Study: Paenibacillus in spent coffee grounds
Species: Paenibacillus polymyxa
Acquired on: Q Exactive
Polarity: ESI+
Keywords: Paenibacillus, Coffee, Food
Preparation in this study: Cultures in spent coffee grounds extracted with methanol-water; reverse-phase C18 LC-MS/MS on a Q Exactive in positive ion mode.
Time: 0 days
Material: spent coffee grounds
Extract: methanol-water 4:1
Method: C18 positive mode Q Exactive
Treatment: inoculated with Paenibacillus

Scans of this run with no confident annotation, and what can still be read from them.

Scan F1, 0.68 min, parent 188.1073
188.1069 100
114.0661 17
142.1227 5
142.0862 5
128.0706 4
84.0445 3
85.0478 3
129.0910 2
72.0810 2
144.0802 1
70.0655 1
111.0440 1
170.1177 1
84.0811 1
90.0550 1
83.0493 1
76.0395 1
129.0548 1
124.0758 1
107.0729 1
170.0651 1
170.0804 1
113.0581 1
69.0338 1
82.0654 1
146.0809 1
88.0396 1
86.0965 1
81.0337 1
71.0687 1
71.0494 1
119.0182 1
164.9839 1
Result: Small ions: 84.0445 C4H6NO+, 83.0493 C5H7O+, 70.0655 C4H8N+. Commonly read as 84.0445 (glutamate or glutamine fragment), though other structures fit.

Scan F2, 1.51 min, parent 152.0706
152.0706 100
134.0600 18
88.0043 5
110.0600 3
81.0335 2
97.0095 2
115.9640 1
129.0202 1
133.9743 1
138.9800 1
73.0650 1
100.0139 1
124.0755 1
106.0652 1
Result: Mass differences fit H2O to 134.0600, C2H2O to 110.0600. C8H10NO2+; most likely C8H9NO2 as [M+H]+. No structure assigned. Confidence 0.82.

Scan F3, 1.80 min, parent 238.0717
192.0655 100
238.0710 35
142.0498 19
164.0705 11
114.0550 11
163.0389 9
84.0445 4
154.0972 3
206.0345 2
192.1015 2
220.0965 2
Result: Mass differences fit CH2O2 to 192.0655, C2H2O3 to 164.0705. Main product ions: 192.0655 C10H10NO3+, 142.0498 C6H8NO3+. C11H12NO5+; most likely C11H11NO5 as [M+H]+. No structure assigned. Likely class: Carboxylic acids and derivatives. Confidence 0.71.
Candidates, with the chance of each: O=C(CN1C(=O)CCC1C(=O)O)c1ccco1 as [M+H]+: 0.22; 2-[[2-(furan-2-yl)-2-oxoethyl]amino]pentanedioic acid, O=C(O)CCC(NCC(=O)c1ccco1)C(=O)O as [M+H-H2O]+: 0.11; not listed: 0.67

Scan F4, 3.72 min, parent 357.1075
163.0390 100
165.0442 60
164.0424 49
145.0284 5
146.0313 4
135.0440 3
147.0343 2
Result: Formula candidates: C18H17N2O6+ (90% of fragment height). Top candidate: [M+H]+ of C18H16N2O6. If C18H17N2O6+: assigned ions: 163.0390 C9H7O3+, 145.0284 C9H5O2+.
